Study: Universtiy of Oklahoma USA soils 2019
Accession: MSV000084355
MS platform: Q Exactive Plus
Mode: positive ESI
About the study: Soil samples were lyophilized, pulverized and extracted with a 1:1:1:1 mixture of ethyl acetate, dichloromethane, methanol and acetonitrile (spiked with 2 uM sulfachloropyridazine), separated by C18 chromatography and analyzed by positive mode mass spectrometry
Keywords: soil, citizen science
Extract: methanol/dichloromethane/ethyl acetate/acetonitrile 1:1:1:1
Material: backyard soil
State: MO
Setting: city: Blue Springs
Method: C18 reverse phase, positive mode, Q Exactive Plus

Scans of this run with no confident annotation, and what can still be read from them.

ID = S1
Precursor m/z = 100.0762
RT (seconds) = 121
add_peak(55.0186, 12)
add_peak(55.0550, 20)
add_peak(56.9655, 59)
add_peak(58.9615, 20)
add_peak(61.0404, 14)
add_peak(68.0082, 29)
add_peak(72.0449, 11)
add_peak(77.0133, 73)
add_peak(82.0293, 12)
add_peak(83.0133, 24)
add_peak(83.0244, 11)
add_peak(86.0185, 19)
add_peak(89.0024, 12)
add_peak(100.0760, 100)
Neutral losses: C2H4 to 72.0449, CH3NO to 55.0550, C2H7N to 55.0186. Fragments with one fitting formula: 72.0449 C3H6NO+.

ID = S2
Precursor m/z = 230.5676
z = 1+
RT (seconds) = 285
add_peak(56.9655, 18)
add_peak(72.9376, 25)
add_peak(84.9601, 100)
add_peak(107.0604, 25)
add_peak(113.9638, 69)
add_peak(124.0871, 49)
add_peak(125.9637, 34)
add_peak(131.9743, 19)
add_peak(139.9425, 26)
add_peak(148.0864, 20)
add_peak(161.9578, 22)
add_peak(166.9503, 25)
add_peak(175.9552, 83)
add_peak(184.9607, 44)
Reads as inorganic or metal-containing ion. Estimated probability 0.80.

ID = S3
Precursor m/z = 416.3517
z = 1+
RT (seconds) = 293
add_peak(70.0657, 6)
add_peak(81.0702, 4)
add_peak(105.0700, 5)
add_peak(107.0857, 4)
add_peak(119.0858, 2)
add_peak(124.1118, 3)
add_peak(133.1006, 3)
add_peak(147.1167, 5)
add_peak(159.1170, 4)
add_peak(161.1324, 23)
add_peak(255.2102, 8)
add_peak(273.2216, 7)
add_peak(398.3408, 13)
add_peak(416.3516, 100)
Likely Tomatidine, CC1CCC2(NC1)OC1CC3C4CCC5CC(O)CCC5(C)C4CCC3(C)C1C2C (C27H45NO2, [M+H]+). Likely class: Steroids and steroid derivatives. Estimated probability 0.83.
Structure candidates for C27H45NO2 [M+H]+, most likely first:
  83% Tomatidine, CC1CCC2(NC1)OC1CC3C4CCC5CC(O)CCC5(C)C4CCC3(C)C1C2C
  17% something else
Peak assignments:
  70.0657: C4H8N+
  81.0702: C6H9+
  105.0700: C8H9+
  107.0857: C8H11+
  119.0858: C9H11+
  124.1118: C8H14N+
  133.1006: C10H13+
  147.1167: C11H15+
  159.1170: C12H15+
  161.1324: C12H17+
  255.2102: C19H27+
  273.2216: C19H29O+
  416.3516: C27H46NO2+ (precursor)

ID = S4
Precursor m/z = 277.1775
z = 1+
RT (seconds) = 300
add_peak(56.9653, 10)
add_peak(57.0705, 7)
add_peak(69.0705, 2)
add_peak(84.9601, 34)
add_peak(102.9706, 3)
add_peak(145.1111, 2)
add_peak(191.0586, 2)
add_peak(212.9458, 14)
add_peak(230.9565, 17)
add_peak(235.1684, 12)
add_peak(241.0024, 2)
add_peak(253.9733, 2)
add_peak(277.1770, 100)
Neutral losses: C2H2O to 235.1684. Fragments with one fitting formula: 57.0705 C4H9+.

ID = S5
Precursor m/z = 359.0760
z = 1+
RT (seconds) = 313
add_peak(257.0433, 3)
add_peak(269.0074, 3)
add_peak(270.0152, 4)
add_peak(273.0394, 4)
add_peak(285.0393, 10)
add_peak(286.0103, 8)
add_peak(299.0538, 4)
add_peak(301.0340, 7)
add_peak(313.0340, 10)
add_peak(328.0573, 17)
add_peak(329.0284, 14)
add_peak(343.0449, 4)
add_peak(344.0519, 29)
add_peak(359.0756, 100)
Tentatively COc1cc2c(=O)oc3c(OC)c(OC)cc4c(=O)oc(c1OC)c2c34 or a related isomer (C18H14O8, [M+H]+). Estimated probability 0.51.
Structure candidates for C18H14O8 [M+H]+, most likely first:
  14% COc1cc2c(=O)oc3c(OC)c(OC)cc4c(=O)oc(c1OC)c2c34
  86% something else
Peak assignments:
  273.0394: C14H9O6+ loss of C4H6O2
  285.0393: C15H9O6+ loss of C3H6O2
  301.0340: C15H9O7+ loss of C3H6O
  313.0340: C16H9O7+ loss of C2H6O
  328.0573: C17H12O7+•
  343.0449: C17H11O8+ loss of CH4
  344.0519: C17H12O8+•
  359.0756: C18H15O8+ (precursor)

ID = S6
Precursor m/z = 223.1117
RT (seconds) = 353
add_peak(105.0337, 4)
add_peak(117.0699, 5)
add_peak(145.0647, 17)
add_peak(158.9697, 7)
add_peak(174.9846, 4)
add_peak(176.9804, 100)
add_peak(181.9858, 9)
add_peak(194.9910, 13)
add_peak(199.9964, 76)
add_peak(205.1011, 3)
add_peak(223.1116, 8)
Best ion formula, uncertain: C16H15O+. Much of the strong signal is not assigned to this ion.

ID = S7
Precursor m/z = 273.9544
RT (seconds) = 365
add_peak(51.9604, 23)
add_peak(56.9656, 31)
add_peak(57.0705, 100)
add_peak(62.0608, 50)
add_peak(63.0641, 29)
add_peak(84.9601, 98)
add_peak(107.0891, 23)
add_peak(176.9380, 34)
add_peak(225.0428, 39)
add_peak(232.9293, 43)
Fragments with one fitting formula: 62.0608 C2H8NO+, 57.0705 C4H9+.

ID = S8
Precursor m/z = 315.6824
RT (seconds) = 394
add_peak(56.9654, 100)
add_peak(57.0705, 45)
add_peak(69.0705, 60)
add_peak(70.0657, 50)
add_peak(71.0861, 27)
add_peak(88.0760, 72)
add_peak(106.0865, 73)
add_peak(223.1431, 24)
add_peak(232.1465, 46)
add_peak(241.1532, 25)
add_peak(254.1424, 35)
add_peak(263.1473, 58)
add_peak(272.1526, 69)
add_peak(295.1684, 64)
Fragments with one fitting formula: 106.0865 C4H12NO2+, 88.0760 C4H10NO+, 71.0861 C5H11+, 70.0657 C4H8N+, 69.0705 C5H9+, 57.0705 C4H9+.

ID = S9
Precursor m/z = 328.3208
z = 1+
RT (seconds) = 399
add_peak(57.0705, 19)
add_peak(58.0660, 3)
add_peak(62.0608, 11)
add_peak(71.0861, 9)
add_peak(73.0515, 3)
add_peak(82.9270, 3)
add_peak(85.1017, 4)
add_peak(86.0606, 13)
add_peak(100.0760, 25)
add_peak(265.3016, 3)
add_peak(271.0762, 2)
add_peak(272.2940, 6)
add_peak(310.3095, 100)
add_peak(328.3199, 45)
Ion C20H42NO2+, likely [M+H]+ of C20H41NO2; structure open.

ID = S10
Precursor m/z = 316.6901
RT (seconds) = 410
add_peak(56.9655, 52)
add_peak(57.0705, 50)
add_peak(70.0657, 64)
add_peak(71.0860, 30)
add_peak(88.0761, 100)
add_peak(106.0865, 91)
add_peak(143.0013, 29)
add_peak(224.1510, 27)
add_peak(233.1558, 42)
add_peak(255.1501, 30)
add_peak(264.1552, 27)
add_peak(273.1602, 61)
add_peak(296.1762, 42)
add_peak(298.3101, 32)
Fragments with one fitting formula: 106.0865 C4H12NO2+, 88.0761 C4H10NO+, 71.0860 C5H11+, 70.0657 C4H8N+, 57.0705 C4H9+.

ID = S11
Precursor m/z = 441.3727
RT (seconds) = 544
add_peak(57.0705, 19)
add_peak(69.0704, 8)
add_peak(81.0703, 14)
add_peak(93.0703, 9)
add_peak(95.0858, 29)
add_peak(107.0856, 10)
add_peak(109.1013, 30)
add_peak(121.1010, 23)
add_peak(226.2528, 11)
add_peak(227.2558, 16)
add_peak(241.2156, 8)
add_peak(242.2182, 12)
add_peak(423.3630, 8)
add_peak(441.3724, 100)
Ion C30H49O2+, likely [M+H]+ of C30H48O2; structure open. Estimated probability 0.81.
Peak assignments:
  57.0705: C4H9+
  69.0704: C5H9+
  81.0703: C6H9+
  93.0703: C7H9+
  95.0858: C7H11+
  107.0856: C8H11+
  109.1013: C8H13+
  121.1010: C9H13+
  423.3630: C30H47O+ loss of H2O
  441.3724: C30H49O2+ (precursor)

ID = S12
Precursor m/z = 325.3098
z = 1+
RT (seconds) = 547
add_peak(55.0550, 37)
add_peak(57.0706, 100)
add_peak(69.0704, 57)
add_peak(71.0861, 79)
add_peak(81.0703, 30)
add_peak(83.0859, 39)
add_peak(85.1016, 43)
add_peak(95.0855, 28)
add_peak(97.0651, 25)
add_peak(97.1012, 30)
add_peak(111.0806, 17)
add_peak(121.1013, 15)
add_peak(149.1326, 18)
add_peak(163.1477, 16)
Likely the lipid FA 21:1 (C21H40O2, [M+H]+). Estimated probability 0.78.
Peak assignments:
  55.0550: C4H7+
  57.0706: C4H9+
  69.0704: C5H9+
  71.0861: C5H11+
  81.0703: C6H9+
  83.0859: C6H11+
  85.1016: C6H13+
  95.0855: C7H11+
  97.0651: C6H9O+
  97.1012: C7H13+
  111.0806: C7H11O+
  121.1013: C9H13+
  149.1326: C11H17+
  163.1477: C12H19+

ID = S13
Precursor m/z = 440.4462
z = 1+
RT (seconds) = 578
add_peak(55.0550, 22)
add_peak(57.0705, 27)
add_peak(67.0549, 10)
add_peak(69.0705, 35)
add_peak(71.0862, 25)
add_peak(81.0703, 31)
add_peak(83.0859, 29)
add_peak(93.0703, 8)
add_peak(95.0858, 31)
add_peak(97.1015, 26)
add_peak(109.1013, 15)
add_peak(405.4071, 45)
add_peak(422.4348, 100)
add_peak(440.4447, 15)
Ion C28H58NO2+, likely [M+H]+ of C28H57NO2; structure open. Likely class: Fatty Acyls. Estimated probability 0.82.
Peak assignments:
  55.0550: C4H7+
  57.0705: C4H9+
  67.0549: C5H7+
  69.0705: C5H9+
  71.0862: C5H11+
  81.0703: C6H9+
  83.0859: C6H11+
  93.0703: C7H9+
  95.0858: C7H11+
  97.1015: C7H13+
  109.1013: C8H13+
  422.4348: C28H56NO+ loss of H2O
  440.4447: C28H58NO2+ (precursor)

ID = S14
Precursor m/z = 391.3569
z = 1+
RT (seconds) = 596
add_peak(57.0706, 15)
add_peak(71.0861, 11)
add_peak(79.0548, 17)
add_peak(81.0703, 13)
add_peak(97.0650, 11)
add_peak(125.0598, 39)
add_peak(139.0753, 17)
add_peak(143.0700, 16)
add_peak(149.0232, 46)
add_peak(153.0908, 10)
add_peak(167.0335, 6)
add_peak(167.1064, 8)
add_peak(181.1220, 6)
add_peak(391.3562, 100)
Best ion formula, uncertain: C26H47O2+. Estimated probability 0.74.
Peak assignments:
  57.0706: C4H9+
  71.0861: C5H11+
  79.0548: C6H7+
  81.0703: C6H9+
  97.0650: C6H9O+
  125.0598: C7H9O2+
  139.0753: C8H11O2+
  153.0908: C9H13O2+
  167.1064: C10H15O2+
  181.1220: C11H17O2+
  391.3562: C26H47O2+ (precursor)

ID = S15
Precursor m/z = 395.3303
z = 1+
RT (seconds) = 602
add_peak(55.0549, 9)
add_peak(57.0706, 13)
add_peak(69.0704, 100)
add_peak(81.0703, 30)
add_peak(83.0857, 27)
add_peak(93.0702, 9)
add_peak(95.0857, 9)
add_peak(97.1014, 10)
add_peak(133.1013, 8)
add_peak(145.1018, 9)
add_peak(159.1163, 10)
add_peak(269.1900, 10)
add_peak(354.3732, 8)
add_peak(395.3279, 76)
Formula candidates: C28H43O+ (score 0.89, explains 83%). Under C28H43O+: fragment formulas: 269.1900 C19H25O+, 159.1163 C12H15+, 145.1018 C11H13+, 133.1013 C10H13+, 97.1014 C7H13+, 95.0857 C7H11+, 93.0702 C7H9+, 83.0857 C6H11+, 81.0703 C6H9+, 69.0704 C5H9+, 57.0706 C4H9+, 55.0549 C4H7+.

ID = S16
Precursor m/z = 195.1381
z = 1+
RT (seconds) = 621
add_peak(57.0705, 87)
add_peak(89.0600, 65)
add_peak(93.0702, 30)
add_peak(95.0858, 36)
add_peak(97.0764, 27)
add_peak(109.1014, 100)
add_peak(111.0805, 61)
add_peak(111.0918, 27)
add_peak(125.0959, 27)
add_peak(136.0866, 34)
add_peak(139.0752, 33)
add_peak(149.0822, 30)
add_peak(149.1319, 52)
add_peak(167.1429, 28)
Neutral losses: CO to 167.1429, CH2O2 to 149.1319, C4H8 to 139.0752. Fragments with one fitting formula: 136.0866 C7H10N3+, 111.0805 C7H11O+, 109.1014 C8H13+, 95.0858 C7H11+, 93.0702 C7H9+, 89.0600 C4H9O2+, 57.0705 C4H9+.

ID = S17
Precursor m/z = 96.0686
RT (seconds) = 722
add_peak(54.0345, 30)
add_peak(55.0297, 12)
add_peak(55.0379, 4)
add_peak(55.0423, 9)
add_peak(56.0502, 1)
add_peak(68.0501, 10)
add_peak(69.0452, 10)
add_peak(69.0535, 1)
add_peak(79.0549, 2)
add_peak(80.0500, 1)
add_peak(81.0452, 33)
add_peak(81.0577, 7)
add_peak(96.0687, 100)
Fragments with one fitting formula: 81.0452 C4H5N2+, 69.0452 C3H5N2+, 68.0501 C4H6N+, 55.0297 C2H3N2+, 54.0345 C3H4N+.
